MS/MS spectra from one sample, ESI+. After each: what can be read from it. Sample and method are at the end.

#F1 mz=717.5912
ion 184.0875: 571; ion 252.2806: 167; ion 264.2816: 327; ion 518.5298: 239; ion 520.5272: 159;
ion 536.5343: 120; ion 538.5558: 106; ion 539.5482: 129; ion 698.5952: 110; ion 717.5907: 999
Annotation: Ranked ion formulas (unconfirmed): C40H82N2O6P+, score 0.09. tR 12.9 min.

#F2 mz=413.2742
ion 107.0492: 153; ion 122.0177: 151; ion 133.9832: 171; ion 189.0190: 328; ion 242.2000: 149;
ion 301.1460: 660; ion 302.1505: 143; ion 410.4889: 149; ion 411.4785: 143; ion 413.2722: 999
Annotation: Ion formula probably C20H37N4O5+. The call may need more than this one scan. tR 13.0 min.

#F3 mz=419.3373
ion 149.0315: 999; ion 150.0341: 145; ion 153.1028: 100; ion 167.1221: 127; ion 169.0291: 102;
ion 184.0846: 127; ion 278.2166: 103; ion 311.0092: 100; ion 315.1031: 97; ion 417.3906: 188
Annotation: By mass alone: 153.1028 C8H13N2O+. tR 13.5 min.

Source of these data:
Source: Homo sapiens
Acquired on: maXis
Sample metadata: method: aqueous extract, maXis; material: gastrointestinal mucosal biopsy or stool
Project: Human dataset
